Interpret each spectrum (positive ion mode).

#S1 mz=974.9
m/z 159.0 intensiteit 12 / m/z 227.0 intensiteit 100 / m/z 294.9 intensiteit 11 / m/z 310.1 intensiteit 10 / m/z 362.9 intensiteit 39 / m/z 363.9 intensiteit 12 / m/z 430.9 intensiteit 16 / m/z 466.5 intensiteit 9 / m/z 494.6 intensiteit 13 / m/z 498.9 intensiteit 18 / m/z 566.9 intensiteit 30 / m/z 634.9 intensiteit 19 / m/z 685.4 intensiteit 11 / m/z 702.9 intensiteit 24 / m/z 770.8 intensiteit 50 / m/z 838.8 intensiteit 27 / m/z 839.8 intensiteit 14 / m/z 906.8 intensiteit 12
Ion formula probably C62H120NO6+. It comes off at 12.0 min.

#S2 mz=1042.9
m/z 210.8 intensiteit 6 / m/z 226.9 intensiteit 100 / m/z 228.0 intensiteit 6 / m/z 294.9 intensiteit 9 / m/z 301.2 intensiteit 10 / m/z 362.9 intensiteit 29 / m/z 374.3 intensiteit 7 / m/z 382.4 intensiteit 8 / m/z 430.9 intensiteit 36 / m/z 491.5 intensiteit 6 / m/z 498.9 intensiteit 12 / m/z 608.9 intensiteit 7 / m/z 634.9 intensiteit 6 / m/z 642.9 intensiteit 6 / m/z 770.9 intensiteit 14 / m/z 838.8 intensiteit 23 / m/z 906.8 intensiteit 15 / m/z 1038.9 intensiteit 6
Ion formula probably C63H121NNaO8+. This ion alone may not settle the call. It comes off at 12.0 min.

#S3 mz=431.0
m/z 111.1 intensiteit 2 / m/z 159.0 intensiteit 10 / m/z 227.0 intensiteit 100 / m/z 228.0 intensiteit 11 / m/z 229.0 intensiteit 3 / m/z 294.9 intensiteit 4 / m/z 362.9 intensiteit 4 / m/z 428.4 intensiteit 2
Likely inorganic or metal-containing ion. It comes off at 12.1 min.

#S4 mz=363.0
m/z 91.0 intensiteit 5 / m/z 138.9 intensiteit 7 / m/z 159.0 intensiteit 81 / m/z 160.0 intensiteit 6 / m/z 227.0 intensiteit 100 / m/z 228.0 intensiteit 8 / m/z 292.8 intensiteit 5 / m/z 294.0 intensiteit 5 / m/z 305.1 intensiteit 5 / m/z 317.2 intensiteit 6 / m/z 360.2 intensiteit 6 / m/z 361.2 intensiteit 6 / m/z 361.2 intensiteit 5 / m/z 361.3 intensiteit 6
Likely inorganic or metal-containing ion. It comes off at 12.1 min.

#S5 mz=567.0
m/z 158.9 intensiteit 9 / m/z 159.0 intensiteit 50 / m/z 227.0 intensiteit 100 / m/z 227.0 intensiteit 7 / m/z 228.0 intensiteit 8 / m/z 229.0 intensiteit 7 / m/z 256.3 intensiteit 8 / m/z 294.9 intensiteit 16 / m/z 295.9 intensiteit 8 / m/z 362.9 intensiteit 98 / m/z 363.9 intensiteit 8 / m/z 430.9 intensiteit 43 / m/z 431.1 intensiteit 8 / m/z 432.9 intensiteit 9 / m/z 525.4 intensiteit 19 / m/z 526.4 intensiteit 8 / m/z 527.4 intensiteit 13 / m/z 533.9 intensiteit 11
Likely inorganic or metal-containing ion. This scan alone may not settle the call. It comes off at 12.1 min.

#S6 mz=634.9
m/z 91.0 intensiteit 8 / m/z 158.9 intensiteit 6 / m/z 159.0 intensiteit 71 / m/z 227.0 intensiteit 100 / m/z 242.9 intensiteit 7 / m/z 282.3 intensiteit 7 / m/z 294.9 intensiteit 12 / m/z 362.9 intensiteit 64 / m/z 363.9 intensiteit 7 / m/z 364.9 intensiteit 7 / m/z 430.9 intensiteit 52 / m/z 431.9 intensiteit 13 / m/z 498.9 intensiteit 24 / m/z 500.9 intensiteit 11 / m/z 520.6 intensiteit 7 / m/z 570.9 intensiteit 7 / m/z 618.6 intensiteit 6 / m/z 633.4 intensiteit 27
Likely inorganic or metal-containing ion. This scan alone may not settle the call. It comes off at 12.3 min.

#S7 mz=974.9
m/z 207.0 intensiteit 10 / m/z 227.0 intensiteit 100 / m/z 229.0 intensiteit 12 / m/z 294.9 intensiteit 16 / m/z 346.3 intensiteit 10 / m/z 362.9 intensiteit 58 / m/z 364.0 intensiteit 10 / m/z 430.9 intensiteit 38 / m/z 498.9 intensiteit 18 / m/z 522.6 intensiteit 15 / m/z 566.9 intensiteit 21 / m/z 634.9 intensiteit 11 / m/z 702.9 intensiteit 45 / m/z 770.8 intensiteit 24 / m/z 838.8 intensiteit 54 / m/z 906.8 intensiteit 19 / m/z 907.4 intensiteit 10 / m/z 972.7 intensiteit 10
Ion formula probably C62H120NO6+. It comes off at 12.5 min.

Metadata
Sample origin: Cyanobacteria
MS platform: maXis
Preparation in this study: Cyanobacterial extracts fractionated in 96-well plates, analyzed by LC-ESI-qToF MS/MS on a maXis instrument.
Method: LC-ESI-qToF MS/MS, maXis
Dataset: Cyanobacteria
